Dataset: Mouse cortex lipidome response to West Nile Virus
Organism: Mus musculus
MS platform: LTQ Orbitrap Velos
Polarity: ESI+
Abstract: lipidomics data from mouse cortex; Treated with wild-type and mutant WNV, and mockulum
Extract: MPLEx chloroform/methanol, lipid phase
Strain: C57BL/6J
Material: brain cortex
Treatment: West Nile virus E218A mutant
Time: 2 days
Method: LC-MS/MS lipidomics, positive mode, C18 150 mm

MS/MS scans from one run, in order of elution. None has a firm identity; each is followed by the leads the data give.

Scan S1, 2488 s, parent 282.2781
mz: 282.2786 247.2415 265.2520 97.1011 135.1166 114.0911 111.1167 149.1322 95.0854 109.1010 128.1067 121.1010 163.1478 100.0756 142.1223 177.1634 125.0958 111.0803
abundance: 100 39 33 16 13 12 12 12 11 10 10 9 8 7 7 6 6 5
ann: [C18H36NO+ precursor] [C18H31+ (H2O + NH3 lost)] [C18H33O+ (NH3 lost)] [C7H13+] [C10H15+] [C6H12NO+] [C8H15+] [C11H17+] [C7H11+] [C8H13+] [C7H14NO+] [C9H13+] - [C5H10NO+] [C8H16NO+] - [C8H13O+] [C7H11O+]
Annotation: A weak lead: FA 18:1 amide, C18H35NO, [M+H]+.

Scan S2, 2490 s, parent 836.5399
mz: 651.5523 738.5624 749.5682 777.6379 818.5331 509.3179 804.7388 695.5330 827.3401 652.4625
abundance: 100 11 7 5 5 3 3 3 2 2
ann: [C40H75O6+] - - - [C46H77NO9P+ (H2O lost)] - - - - -
Annotation: Tentative composition C46H79NO10P+. Class: Glycerophospholipids. This scan alone may not settle the call.

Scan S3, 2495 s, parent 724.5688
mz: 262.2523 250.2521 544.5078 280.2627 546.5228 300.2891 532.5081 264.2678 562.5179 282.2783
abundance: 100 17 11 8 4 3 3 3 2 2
ann: [C18H32N+] [C17H32N+] [C36H66NO2+] [C18H34NO+] [C36H68NO2+] - - - - -
Annotation: A weak lead: HexCer 36:3;O2, C42H77NO8, [M+H]+.

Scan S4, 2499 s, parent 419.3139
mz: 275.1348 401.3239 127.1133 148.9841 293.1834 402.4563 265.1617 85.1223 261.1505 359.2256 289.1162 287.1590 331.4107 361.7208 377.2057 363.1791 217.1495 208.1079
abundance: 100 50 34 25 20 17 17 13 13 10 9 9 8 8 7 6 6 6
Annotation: Composition C26H43O4+; not identified further. This scan alone may not settle the call. Some main peaks are unassigned, so the spectrum may be mixed.

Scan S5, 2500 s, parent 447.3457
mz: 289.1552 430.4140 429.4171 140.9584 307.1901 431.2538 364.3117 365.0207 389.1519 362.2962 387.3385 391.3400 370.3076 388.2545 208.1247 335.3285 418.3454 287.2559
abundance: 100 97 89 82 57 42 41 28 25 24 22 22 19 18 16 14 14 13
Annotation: Tentative composition C28H47O4+. This scan alone may not settle the call. Some main peaks are unassigned, so the spectrum may be mixed.

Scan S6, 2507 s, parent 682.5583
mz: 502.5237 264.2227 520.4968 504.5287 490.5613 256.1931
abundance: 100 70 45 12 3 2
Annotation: Tentative composition C40H76NO7+. This scan alone may not settle the call.

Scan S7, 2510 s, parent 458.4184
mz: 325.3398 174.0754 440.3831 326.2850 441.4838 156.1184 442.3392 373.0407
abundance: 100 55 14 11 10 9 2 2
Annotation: Composition C27H56NO4+; not identified further. This scan alone may not settle the call.

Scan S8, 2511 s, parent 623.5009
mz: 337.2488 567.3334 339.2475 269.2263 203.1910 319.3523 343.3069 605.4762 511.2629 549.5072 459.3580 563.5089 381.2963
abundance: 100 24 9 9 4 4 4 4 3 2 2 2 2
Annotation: Composition C41H67O4+; not identified further. This scan alone may not settle the call. Some main peaks are unassigned, so the spectrum may be mixed.

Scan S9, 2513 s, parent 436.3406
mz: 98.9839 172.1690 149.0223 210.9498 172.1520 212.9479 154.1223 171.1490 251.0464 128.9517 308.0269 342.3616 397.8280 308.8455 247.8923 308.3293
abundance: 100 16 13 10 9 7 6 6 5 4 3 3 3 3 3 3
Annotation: Tentative composition C26H46NO4+. This scan alone may not settle the call. Some main peaks are unassigned, so the spectrum may be mixed.

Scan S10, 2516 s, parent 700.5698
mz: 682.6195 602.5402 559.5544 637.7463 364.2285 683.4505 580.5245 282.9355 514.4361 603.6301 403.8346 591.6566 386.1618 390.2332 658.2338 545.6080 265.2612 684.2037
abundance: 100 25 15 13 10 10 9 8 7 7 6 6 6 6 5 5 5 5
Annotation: Composition C40H78NO8+; not identified further. This scan alone may not settle the call.

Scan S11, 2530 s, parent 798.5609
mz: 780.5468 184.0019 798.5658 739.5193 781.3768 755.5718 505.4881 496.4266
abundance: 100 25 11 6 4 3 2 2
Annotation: Tentative composition C44H81NO9P+. This scan alone may not settle the call.

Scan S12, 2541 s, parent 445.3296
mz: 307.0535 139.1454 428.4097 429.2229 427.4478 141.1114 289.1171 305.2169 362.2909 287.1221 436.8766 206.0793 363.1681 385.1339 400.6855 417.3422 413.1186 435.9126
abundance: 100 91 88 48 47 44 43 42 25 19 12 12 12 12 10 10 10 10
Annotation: Likely siloxane background ion. This scan alone may not settle the call.

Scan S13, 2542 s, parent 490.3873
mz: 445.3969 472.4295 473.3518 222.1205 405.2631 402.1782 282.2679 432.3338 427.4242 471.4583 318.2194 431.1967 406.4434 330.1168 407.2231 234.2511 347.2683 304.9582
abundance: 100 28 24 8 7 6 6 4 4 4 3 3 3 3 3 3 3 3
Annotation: Tentative composition C30H52NO4+. Some main peaks are unassigned, so the spectrum may be mixed.

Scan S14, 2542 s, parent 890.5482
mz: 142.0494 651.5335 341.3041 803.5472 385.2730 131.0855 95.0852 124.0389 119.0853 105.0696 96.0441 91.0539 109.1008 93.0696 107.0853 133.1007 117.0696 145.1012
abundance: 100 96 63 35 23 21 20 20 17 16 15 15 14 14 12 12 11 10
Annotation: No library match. Formula: undetermined. Fragments with one fitting formula: 145.1012 C11H13+, 142.0494 C6H8NO3+, 133.1007 C10H13+, 131.0855 C10H11+, 119.0853 C9H11+, 117.0696 C9H9+, 109.1008 C8H13+, 107.0853 C8H11+, 105.0696 C8H9+, 96.0441 C5H6NO+, 95.0852 C7H11+, 93.0696 C7H9+, 91.0539 C7H7+. Possible markers: 91.0539 (benzyl or tropylium).

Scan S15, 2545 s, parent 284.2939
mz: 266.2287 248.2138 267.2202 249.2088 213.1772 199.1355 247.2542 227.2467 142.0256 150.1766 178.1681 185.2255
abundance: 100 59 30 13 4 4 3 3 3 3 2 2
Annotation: Tentative composition C18H38NO+. This scan alone may not settle the call. Some main peaks are unassigned, so the spectrum may be mixed.

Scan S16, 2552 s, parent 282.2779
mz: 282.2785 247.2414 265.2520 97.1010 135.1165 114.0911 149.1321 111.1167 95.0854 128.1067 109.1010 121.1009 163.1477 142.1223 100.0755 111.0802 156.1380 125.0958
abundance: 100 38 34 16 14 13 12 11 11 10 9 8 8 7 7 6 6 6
ann: [C18H36NO+ precursor] [C18H31+ (H2O + NH3 lost)] [C18H33O+ (NH3 lost)] [C7H13+] [C10H15+] [C6H12NO+] [C11H17+] [C8H15+] [C7H11+] [C7H14NO+] [C8H13+] [C9H13+] - [C8H16NO+] [C5H10NO+] [C7H11O+] [C9H18NO+] [C8H13O+]
Annotation: A weak lead: FA 18:1 amide, C18H35NO, [M+H]+.

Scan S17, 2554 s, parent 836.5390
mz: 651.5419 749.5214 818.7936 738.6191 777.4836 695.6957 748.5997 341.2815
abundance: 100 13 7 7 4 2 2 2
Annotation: Tentative composition C46H79NO10P+. Class: Glycerophospholipids.

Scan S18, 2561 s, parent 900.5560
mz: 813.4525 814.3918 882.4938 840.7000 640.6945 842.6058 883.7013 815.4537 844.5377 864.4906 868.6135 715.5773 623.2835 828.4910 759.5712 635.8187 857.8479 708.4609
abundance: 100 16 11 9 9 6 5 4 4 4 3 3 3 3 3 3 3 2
ann: [C42H70O13P+ (C5H13N lost)] - - - - - - - - - - - - - - - - -
Annotation: Tentative composition C47H83NO13P+. Another ion of the same compound would help confirm this.

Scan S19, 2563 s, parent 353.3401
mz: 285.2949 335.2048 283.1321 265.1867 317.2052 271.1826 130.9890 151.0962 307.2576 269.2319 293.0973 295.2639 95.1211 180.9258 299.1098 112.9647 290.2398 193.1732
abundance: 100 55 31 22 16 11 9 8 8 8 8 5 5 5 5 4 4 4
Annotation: Composition C23H45O2+; not identified further. This scan alone may not settle the call. Some main peaks are unassigned, so the spectrum may be mixed.

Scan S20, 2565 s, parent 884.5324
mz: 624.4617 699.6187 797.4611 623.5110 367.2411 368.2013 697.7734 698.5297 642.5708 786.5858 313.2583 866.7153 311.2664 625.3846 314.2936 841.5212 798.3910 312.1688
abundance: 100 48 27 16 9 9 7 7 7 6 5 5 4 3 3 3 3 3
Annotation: Tentative composition C47H80O13P+. The selected precursor is its M+1 isotope peak.

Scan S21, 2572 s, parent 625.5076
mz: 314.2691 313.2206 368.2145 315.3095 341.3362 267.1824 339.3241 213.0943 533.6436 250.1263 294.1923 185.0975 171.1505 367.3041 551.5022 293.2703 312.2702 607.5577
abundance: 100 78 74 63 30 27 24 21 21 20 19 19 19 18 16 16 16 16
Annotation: Tentative composition C41H67O4+. The selected precursor is its M+2 isotope peak.

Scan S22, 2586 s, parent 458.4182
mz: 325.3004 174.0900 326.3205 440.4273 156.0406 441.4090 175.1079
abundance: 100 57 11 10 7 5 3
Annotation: Composition C27H56NO4+; not identified further. This scan alone may not settle the call.

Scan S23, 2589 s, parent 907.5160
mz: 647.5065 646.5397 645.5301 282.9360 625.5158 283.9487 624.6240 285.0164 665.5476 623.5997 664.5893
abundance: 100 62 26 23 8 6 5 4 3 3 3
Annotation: Likely the lipid PI 38:6 (C47H79O13P, [M+Na]+). The selected precursor is its M+2 isotope peak.

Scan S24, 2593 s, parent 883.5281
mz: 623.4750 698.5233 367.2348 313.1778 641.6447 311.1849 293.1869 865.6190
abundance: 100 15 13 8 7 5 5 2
ann: - [C40H75O7P+•] - - - [C17H27O5+] [C14H30O4P+] -
Annotation: Likely the lipid PI 38:6 (C47H79O13P, [M+H]+). This scan alone may not settle the call.

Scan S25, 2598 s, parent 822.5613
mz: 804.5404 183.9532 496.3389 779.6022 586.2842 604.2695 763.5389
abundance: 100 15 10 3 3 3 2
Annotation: Tentative composition C46H81NO9P+. This scan alone may not settle the call.
